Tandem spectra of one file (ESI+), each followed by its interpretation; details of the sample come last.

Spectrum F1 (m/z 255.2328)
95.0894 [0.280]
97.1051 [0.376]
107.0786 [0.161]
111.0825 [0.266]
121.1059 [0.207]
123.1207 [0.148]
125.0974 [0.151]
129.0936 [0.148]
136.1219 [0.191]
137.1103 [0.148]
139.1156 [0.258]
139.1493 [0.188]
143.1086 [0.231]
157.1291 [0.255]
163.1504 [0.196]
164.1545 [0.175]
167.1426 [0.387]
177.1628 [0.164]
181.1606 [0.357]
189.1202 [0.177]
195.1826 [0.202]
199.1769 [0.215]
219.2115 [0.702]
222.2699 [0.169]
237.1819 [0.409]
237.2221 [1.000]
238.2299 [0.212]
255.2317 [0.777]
Best ion formula, uncertain: C16H31O2+. Much of the strong signal is not assigned to this ion. Retention 5.8 min.

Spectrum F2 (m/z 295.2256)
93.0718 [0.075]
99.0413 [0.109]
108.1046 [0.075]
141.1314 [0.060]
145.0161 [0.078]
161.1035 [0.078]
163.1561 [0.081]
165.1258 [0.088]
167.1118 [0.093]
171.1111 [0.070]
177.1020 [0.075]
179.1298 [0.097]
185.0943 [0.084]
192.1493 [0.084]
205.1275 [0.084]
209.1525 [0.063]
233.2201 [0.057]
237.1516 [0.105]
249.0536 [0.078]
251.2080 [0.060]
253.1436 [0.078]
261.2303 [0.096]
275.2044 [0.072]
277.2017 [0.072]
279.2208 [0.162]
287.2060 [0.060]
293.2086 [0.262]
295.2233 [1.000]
Best ion formula, uncertain: C18H31O3+. A better scan would help confirm this. Retention 5.8 min.

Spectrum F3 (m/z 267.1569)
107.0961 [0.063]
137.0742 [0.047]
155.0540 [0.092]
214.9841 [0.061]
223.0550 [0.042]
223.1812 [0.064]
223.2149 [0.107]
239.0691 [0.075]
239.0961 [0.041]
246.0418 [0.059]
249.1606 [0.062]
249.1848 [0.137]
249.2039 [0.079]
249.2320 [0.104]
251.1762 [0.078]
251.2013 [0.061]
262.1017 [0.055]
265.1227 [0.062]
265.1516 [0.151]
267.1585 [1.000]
Best ion formula, uncertain: C15H23O4+. A better scan would help confirm this. Retention 5.8 min.

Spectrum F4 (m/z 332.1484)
105.0234 [0.041]
105.0419 [0.054]
109.0904 [0.058]
109.1045 [0.039]
149.0295 [0.102]
149.0612 [1.000] C9H9O2+ (C9H13NO3 lost)
150.0585 [0.051]
151.0338 [0.074]
155.1165 [0.060]
165.0746 [0.042] C6H13O5+ (C12H9N lost)
165.0960 [0.066]
181.1679 [0.044]
219.2117 [0.065]
225.1420 [0.057]
227.1274 [0.049] C12H19O4+ (C6H3NO lost)
231.1054 [0.026]
238.1985 [0.035]
245.0486 [0.066]
249.0450 [0.044]
273.1248 [0.038]
294.2560 [0.035]
297.1564 [0.048]
314.2909 [0.038]
315.0971 [0.052]
319.1501 [0.045]
330.2983 [0.057]
Ion formula C18H22NO5+; adduct and structure open. A better scan would help confirm this. Retention 5.8 min.

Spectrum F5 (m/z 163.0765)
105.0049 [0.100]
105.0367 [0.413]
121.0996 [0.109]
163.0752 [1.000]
Ion formula C10H11O2+; adduct and structure open. A better scan would help confirm this. Retention 5.8 min.

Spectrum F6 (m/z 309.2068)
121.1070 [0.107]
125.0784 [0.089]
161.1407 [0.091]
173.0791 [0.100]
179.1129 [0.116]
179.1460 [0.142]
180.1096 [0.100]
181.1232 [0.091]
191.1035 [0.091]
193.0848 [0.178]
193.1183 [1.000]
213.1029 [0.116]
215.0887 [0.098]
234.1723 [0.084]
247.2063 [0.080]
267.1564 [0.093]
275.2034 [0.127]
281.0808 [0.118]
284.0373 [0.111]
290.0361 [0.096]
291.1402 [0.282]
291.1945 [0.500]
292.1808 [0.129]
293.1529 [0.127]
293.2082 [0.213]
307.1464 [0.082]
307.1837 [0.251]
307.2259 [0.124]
Best ion formula, uncertain: C18H29O4+. A better scan would help confirm this. Much of the strong signal is not assigned to this ion. Retention 5.8 min.

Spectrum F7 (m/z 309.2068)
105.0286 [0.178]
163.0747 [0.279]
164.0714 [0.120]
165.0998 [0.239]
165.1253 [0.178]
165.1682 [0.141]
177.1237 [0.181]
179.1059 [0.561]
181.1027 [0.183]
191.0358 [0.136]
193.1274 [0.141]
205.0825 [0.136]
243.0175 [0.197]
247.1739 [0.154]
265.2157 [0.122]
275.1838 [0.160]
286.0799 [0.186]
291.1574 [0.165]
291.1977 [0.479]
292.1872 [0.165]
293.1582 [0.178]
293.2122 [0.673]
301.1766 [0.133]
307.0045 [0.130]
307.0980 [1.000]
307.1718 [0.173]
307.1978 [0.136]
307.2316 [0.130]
Best ion formula, uncertain: C18H29O4+. A better scan would help confirm this. Much of the strong signal is not assigned to this ion. Retention 5.8 min.

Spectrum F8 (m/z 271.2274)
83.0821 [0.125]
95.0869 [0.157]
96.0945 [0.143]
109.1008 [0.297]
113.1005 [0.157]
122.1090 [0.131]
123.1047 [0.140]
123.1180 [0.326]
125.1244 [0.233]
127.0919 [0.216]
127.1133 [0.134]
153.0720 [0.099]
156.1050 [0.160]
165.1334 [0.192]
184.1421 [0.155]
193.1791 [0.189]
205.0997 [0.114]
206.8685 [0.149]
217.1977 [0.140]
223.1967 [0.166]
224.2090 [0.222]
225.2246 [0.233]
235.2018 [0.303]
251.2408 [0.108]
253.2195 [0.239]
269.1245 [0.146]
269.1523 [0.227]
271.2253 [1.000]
Best ion formula, uncertain: C16H31O3+. Retention 5.8 min.

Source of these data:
Sample origin: Homo sapiens
Mass spectrometer: maXis
Preparation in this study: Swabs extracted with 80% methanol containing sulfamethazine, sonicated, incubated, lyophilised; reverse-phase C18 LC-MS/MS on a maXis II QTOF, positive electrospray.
Sample metadata: material: skin swab; extract: 80% methanol; treatment: decomposition of donor body outdoors; method: reverse phase C18, positive ESI, maXis II; clinical group: deceased
Project: Postmortem interval prediction using metabolomics - Skin samples during decomposition
